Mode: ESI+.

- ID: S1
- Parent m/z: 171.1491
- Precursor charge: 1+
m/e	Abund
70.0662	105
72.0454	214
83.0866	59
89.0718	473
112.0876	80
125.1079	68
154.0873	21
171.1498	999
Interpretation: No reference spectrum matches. No formula scored well. By mass alone: 125.1079 C7H13N2+, 89.0718 C3H9N2O+, 83.0866 C6H11+, 72.0454 C3H6NO+, 70.0662 C4H8N+. Possible markers: 70.0662 (proline immonium). Retention time: 8.3 min.

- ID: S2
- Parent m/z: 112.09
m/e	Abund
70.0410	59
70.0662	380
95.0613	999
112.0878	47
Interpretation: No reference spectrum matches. No formula scored well. Retention time: 8.3 min.

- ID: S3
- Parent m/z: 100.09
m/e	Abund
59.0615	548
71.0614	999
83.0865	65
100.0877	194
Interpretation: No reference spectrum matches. No formula scored well. By mass alone: 83.0865 C6H11+. Retention time: 8.3 min.

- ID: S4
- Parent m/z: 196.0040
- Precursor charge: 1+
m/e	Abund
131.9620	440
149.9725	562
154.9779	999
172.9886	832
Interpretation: Likely inorganic or metal-containing ion. Confidence 0.80. Retention time: 8.3 min.

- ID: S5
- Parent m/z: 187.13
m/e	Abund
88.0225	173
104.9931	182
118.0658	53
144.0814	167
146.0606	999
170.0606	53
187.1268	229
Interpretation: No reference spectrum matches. No formula scored well. Retention time: 8.3 min.

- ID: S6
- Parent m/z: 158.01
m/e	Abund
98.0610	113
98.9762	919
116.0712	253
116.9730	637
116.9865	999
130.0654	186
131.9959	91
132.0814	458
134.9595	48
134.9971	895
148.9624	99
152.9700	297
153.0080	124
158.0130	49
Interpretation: Likely inorganic or metal-containing ion. Confidence 0.80. Retention time: 8.3 min.

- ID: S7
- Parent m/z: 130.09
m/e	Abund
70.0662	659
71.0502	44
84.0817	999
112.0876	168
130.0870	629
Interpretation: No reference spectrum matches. No formula scored well. Retention time: 8.4 min.

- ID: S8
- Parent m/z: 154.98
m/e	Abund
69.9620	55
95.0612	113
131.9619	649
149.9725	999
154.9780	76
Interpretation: Likely inorganic or metal-containing ion. Confidence 0.80. Retention time: 8.4 min.

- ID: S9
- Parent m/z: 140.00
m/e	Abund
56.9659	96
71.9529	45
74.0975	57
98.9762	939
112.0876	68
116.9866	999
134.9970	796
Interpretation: Likely inorganic or metal-containing ion. Confidence 0.80. Retention time: 8.4 min.

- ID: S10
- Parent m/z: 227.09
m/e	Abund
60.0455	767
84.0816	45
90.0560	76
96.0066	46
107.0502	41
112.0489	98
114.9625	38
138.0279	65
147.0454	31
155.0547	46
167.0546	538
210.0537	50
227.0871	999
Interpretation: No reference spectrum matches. No formula scored well. By mass alone: 90.0560 C3H8NO2+, 84.0816 C5H10N+. Retention time: 8.4 min.

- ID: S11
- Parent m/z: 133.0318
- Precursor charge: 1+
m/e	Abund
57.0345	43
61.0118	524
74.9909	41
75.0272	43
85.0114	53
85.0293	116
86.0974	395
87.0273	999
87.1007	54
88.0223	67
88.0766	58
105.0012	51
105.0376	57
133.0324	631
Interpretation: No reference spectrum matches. No formula scored well. By mass alone: 85.0293 C4H5O2+. Retention time: 8.4 min.

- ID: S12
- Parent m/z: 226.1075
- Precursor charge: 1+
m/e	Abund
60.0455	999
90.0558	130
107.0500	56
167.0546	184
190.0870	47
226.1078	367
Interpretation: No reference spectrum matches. No formula scored well. By mass alone: 107.0500 C7H7O+, 90.0558 C3H8NO2+. Retention time: 8.4 min.

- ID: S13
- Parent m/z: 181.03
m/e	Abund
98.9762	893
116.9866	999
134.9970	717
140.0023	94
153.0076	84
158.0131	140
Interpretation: Reads as calcium adduct ion (CaC9H10Na+). Confidence 0.95. Retention time: 8.4 min.

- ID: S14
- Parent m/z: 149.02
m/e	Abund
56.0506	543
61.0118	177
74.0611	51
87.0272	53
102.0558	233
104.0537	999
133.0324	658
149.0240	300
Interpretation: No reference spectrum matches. No formula scored well. Retention time: 8.4 min.

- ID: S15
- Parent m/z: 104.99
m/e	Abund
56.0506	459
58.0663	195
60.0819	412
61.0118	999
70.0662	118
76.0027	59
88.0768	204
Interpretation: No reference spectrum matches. No formula scored well. Retention time: 8.4 min.

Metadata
Organism or sample type: Avena barbata
MS platform: Q Exactive
Preparation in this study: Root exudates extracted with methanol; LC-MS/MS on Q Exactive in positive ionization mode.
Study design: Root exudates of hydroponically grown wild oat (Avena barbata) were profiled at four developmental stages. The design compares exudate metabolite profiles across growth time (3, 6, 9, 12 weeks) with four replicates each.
Setting: hydroponic culture
Method: positive mode, MS/MS, Q Exactive
Extract: methanol
Time: 6 weeks
Material: root exudate
Study: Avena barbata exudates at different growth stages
Tags: Plant exudates, LCMS, Avena
